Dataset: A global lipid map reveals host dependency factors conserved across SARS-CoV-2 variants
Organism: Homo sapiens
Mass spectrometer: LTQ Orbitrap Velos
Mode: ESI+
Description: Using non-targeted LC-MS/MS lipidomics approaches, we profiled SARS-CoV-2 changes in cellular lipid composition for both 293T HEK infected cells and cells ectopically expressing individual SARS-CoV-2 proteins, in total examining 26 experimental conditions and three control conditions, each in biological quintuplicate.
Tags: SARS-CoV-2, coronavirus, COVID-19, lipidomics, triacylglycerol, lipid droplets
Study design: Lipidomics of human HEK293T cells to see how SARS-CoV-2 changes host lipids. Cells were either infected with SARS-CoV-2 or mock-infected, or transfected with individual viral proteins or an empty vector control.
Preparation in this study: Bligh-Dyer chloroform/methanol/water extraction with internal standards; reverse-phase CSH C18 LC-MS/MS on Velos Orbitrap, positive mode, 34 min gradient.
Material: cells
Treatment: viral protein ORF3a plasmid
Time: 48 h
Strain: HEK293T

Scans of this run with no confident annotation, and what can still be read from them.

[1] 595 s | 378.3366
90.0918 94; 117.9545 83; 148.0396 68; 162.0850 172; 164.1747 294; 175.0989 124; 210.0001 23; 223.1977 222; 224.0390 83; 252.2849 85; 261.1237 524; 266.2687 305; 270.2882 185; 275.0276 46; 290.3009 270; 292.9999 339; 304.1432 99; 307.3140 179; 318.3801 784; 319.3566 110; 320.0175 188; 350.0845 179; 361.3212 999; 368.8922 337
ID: Tentative composition C22H45NNaO2+. This ion alone may not settle the call. Much of the strong signal is not assigned to this ion.

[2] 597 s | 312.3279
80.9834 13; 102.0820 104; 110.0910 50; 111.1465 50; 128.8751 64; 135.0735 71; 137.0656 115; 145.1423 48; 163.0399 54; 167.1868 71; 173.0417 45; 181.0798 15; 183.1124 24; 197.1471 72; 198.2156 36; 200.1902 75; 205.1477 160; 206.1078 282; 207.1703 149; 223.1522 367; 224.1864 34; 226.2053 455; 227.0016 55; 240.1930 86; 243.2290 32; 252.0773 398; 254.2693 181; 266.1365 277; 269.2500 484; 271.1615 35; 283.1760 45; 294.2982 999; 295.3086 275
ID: Tentative composition C20H42NO+. This scan alone may not settle the call. Much of the strong signal is not assigned to this ion.

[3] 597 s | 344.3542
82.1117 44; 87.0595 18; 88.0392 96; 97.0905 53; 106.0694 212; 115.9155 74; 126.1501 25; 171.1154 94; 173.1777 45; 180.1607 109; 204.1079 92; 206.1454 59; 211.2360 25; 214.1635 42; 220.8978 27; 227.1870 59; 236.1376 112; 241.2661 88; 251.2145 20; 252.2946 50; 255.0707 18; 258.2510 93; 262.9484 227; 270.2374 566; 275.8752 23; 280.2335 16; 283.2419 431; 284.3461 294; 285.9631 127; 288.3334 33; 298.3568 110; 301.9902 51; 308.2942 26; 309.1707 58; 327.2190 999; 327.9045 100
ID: Tentative composition C21H46NO2+. Much of the strong signal is not assigned to this ion.

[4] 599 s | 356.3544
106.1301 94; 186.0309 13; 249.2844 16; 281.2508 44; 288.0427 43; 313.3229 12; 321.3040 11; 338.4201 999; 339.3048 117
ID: Composition C22H46NO2+; not identified further. Much of the strong signal is not assigned to this ion.

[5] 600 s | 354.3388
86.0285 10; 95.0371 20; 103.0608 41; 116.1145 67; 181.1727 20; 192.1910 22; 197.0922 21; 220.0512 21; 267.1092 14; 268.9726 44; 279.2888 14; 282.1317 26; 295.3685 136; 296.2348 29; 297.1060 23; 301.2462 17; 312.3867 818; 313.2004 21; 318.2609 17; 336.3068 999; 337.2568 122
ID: Tentative composition C22H44NO2+. This scan alone may not settle the call. Much of the strong signal is not assigned to this ion.

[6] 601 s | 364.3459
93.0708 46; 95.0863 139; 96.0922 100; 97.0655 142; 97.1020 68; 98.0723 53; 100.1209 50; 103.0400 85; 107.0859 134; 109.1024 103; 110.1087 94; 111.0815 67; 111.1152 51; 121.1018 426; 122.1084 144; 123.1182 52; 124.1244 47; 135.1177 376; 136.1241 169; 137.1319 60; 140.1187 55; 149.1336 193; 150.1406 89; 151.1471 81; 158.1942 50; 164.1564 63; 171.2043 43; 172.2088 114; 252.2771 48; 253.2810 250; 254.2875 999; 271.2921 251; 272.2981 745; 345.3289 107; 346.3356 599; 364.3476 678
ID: Losses from the precursor: H2O to 346.3356. Low-mass fragments fit 149.1336 C11H17+, 140.1187 C7H14N3+, 135.1177 C10H15+, 123.1182 C9H15+, 121.1018 C9H13+, 111.0815 C7H11O+, 109.1024 C8H13+, 107.0859 C8H11+, 103.0400 C4H7O3+, 98.0723 C4H8N3+, 97.1020 C7H13+, 97.0655 C6H9O+, 95.0863 C7H11+. No confident formula. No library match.

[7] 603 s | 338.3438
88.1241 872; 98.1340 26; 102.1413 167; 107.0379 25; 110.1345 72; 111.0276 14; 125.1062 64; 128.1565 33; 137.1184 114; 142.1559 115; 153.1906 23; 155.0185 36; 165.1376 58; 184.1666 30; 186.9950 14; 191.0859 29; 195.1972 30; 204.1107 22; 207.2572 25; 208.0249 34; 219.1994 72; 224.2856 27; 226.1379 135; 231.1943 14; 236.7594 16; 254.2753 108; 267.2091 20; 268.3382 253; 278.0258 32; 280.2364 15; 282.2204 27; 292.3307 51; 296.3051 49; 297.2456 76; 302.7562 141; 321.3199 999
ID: Composition C22H44NO+; not identified further. This scan alone may not settle the call. Much of the strong signal is not assigned to this ion.

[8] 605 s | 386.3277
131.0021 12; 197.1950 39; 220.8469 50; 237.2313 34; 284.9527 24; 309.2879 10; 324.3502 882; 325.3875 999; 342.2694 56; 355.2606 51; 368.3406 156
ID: Tentative composition C22H44NO4+. This scan alone may not settle the call. Much of the strong signal is not assigned to this ion.

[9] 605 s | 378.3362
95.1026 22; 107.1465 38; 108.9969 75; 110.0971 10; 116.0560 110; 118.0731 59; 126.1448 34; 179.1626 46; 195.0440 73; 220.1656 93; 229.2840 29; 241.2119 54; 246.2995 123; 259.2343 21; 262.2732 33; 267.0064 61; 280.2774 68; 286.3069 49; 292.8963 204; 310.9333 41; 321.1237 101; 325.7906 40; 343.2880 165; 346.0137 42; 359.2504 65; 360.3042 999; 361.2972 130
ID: Composition C22H45NNaO2+; not identified further. This ion alone may not settle the call. Much of the strong signal is not assigned to this ion.

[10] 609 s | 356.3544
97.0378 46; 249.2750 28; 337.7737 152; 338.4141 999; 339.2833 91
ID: Composition C22H46NO2+; not identified further. Much of the strong signal is not assigned to this ion.

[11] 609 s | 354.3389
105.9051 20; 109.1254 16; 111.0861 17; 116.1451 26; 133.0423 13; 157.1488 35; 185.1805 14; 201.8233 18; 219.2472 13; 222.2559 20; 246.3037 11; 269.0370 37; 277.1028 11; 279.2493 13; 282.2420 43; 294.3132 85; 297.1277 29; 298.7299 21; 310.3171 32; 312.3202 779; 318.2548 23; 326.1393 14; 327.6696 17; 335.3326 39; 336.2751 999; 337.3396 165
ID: Composition C22H44NO2+; not identified further. This scan alone may not settle the call. Much of the strong signal is not assigned to this ion.

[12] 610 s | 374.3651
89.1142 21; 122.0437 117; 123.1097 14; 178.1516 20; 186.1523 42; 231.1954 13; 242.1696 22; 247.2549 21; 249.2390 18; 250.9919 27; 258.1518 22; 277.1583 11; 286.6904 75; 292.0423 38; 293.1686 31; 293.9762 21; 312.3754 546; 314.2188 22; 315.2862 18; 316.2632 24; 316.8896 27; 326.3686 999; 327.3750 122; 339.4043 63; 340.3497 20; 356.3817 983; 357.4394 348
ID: Tentative composition C22H48NO3+. Much of the strong signal is not assigned to this ion.

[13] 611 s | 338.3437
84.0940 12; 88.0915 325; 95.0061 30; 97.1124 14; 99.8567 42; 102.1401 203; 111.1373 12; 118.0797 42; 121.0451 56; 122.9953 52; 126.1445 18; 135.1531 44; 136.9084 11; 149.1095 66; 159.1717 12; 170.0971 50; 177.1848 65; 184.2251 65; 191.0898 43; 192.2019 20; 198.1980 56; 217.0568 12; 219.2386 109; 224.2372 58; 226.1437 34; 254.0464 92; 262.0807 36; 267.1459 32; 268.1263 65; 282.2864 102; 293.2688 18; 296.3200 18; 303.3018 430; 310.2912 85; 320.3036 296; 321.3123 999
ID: Composition C22H44NO+; not identified further. This scan alone may not settle the call.

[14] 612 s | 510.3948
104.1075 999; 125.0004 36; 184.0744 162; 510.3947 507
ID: Likely the lipid LPC O-18:0 (C26H56NO6P, [M+H]+). Confidence 0.75.
Assigned peaks: m/z 510.3947 precursor; m/z 184.0744 C5H15NO4P+; m/z 104.1075 C5H14NO+

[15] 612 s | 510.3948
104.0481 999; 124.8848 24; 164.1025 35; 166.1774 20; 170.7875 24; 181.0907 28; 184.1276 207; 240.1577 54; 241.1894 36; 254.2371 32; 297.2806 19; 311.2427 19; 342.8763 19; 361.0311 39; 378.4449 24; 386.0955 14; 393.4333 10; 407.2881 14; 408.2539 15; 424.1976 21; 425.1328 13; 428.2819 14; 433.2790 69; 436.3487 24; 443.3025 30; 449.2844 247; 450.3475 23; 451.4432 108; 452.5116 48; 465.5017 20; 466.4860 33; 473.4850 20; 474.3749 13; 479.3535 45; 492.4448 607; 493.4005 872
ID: Tentative composition C26H57NO6P+. Much of the strong signal is not assigned to this ion.

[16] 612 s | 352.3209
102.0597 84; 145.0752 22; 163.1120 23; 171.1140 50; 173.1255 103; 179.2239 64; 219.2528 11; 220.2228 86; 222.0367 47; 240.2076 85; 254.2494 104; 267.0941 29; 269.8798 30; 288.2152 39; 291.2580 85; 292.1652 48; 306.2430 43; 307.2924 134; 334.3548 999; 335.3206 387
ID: Tentative composition C20H43NNaO2+. This ion alone may not settle the call. Much of the strong signal is not assigned to this ion.
